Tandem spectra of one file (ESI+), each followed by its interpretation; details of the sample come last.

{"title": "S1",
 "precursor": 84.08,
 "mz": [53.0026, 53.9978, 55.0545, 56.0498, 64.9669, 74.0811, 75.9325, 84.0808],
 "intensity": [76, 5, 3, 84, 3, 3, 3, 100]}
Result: By mass alone: 56.0498 C3H6N+. No formula scored well. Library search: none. Eluted at 701 s.

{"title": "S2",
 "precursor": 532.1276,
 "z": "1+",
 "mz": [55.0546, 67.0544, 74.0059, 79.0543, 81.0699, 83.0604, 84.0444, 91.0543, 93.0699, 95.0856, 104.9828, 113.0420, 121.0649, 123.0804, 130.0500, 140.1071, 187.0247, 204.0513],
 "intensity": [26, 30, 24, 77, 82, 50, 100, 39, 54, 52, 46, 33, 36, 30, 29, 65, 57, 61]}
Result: By mass alone: 140.1071 C8H14NO+, 130.0500 C5H8NO3+, 123.0804 C8H11O+, 121.0649 C8H9O+, 95.0856 C7H11+, 93.0699 C7H9+, 91.0543 C7H7+, 84.0444 C4H6NO+, 83.0604 C4H7N2+, 81.0699 C6H9+, 79.0543 C6H7+, 67.0544 C5H7+, 55.0546 C4H7+. No formula scored well. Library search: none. Eluted at 703 s.

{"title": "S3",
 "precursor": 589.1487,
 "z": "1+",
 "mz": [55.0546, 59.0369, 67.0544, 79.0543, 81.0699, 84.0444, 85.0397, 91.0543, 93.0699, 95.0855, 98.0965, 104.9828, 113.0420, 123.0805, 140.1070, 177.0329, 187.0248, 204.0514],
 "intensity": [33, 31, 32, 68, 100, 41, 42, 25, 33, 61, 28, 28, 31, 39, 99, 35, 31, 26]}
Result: By mass alone: 140.1070 C8H14NO+, 123.0805 C8H11O+, 98.0965 C6H12N+, 95.0855 C7H11+, 93.0699 C7H9+, 91.0543 C7H7+, 85.0397 C3H5N2O+, 84.0444 C4H6NO+, 81.0699 C6H9+, 79.0543 C6H7+, 67.0544 C5H7+, 55.0546 C4H7+. No formula scored well. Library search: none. Eluted at 704 s.

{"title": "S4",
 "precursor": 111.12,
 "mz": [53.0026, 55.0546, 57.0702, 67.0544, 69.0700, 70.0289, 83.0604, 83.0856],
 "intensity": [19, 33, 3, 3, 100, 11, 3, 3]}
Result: No formula scored well. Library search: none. Eluted at 705 s.

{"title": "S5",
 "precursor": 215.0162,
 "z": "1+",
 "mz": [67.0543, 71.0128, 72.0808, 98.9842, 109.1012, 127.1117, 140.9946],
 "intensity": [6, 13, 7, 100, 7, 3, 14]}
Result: By mass alone: 71.0128 C3H3O2+. No formula scored well. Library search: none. Eluted at 707 s.

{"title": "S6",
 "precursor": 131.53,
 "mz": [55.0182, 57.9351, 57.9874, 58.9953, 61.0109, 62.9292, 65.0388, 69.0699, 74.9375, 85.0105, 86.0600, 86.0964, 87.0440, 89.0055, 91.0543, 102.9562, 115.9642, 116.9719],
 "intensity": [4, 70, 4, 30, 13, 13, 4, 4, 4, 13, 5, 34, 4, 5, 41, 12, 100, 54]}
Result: No formula scored well. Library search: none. Eluted at 717 s.

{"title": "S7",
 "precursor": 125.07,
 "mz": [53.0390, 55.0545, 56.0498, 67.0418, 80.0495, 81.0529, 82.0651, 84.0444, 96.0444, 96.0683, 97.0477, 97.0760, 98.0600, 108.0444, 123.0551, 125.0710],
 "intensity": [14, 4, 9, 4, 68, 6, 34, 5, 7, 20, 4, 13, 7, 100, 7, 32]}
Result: By mass alone: 123.0551 C6H7N2O+, 108.0444 C6H6NO+, 98.0600 C5H8NO+, 97.0760 C5H9N2+, 96.0444 C5H6NO+, 82.0651 C5H8N+, 80.0495 C5H6N+, 56.0498 C3H6N+, 53.0390 C4H5+. No formula scored well. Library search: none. Eluted at 717 s.

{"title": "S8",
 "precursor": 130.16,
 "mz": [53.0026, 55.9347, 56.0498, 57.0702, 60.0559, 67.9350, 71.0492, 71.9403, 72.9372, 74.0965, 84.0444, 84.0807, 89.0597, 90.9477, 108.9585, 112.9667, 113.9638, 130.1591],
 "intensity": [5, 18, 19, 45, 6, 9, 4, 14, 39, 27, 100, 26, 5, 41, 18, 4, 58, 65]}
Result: By mass alone: 74.0965 C4H12N+, 57.0702 C4H9+. No formula scored well. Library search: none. Eluted at 718 s.

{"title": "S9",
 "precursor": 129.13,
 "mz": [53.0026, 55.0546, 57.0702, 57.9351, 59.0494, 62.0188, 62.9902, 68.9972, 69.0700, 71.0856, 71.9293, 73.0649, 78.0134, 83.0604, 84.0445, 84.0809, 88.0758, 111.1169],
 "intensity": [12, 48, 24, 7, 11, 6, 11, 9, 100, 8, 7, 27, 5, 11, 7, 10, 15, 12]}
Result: No formula scored well. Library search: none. Eluted at 721 s.

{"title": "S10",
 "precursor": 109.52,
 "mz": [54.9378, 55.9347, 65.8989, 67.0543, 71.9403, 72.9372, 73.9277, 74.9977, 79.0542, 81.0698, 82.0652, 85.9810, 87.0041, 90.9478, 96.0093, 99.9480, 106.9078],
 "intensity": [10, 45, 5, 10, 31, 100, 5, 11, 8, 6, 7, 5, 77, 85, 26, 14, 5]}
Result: Likely inorganic or metal-containing ion. (p = 0.80). Eluted at 721 s.

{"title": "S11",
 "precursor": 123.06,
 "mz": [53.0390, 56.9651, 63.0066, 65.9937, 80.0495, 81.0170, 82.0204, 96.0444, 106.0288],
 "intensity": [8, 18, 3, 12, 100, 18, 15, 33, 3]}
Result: No formula scored well. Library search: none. Eluted at 722 s.

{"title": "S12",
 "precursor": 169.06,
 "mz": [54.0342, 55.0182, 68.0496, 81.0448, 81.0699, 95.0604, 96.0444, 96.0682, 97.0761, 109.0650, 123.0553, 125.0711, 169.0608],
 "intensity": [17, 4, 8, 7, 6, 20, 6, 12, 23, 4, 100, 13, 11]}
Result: By mass alone: 125.0711 C6H9N2O+, 123.0553 C6H7N2O+, 97.0761 C5H9N2+, 96.0444 C5H6NO+, 95.0604 C5H7N2+, 81.0448 C4H5N2+, 68.0496 C4H6N+, 54.0342 C3H4N+. No formula scored well. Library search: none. Eluted at 723 s.

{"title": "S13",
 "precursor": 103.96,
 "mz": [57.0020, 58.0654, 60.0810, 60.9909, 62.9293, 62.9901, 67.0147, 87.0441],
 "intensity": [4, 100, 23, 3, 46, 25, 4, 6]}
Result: No formula scored well. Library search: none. Eluted at 725 s.

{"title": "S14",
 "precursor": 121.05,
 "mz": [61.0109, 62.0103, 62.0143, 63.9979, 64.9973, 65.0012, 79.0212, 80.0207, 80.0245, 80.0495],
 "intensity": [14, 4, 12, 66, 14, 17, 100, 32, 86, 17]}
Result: By mass alone: 80.0245 C3H2N3+. No formula scored well. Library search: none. Eluted at 727 s.

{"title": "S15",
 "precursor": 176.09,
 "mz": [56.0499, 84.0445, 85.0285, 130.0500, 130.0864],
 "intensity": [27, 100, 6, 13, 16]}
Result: By mass alone: 130.0864 C6H12NO2+, 130.0500 C5H8NO3+, 85.0285 C4H5O2+, 84.0445 C4H6NO+. No formula scored well. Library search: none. Eluted at 729 s.

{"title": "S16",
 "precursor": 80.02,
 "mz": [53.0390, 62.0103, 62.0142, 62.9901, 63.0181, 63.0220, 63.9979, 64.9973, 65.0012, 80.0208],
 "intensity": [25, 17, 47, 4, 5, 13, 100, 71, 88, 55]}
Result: No formula scored well. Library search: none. Eluted at 732 s.

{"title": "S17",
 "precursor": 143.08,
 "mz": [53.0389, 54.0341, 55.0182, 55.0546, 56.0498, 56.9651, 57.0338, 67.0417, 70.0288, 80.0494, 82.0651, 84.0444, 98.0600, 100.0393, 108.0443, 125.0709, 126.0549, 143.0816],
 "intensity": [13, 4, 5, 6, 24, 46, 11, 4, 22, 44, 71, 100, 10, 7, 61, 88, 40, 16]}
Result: By mass alone: 126.0549 C6H8NO2+, 125.0709 C6H9N2O+, 100.0393 C4H6NO2+, 98.0600 C5H8NO+, 84.0444 C4H6NO+, 82.0651 C5H8N+, 80.0494 C5H6N+, 70.0288 C3H4NO+, 57.0338 C3H5O+, 56.0498 C3H6N+, 55.0546 C4H7+, 55.0182 C3H3O+, 53.0389 C4H5+. No formula scored well. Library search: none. Eluted at 733 s.

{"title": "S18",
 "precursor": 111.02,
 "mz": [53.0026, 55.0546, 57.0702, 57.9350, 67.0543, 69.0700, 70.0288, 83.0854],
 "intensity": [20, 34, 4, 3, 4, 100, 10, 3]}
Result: No formula scored well. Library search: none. Eluted at 734 s.

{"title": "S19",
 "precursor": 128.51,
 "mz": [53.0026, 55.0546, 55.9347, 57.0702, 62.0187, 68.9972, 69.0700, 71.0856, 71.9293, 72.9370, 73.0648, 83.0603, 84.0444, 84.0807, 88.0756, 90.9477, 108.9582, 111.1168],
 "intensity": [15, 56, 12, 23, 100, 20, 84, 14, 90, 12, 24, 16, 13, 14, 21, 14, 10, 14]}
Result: No formula scored well. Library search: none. Eluted at 734 s.

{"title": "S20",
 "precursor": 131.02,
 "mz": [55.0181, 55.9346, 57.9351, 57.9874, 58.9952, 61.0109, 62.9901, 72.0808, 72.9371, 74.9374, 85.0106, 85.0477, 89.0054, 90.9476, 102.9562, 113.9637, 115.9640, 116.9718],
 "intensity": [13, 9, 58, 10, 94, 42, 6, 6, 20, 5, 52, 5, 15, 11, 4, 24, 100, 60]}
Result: By mass alone: 55.0181 C3H3O+. No formula scored well. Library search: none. Eluted at 734 s.

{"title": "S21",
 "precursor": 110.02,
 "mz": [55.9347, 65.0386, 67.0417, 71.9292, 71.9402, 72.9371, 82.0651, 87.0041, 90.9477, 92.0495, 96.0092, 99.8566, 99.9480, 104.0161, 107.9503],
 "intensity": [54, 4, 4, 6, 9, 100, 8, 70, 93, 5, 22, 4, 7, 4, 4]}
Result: Likely inorganic or metal-containing ion. (p = 0.80). Eluted at 735 s.

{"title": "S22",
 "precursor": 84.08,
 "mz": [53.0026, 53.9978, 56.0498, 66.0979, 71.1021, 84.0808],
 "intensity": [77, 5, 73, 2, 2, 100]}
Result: By mass alone: 56.0498 C3H6N+. No formula scored well. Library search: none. Eluted at 735 s.

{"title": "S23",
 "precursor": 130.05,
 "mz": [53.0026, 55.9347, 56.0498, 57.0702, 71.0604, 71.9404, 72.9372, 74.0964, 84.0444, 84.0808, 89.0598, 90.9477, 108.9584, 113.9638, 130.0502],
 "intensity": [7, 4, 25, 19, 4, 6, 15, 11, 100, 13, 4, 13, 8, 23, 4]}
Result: By mass alone: 84.0444 C4H6NO+, 56.0498 C3H6N+. No formula scored well. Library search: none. Eluted at 736 s.

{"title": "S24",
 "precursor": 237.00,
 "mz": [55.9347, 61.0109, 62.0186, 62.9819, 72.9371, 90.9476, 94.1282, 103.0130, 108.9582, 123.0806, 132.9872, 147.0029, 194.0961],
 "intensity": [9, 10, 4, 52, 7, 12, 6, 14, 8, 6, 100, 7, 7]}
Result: Likely inorganic or metal-containing ion. (p = 0.80). Eluted at 738 s.

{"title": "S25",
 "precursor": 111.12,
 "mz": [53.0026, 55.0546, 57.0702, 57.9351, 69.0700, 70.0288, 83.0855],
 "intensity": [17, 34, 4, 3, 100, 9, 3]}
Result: No formula scored well. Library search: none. Eluted at 739 s.

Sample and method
Instrument: Q Exactive
Run details: material: metabolite standard mixture 3 (sugars, organic acids, phosphates, nucleotides); run type: standard; method: MS/MS fragmentation, positive mode
Study: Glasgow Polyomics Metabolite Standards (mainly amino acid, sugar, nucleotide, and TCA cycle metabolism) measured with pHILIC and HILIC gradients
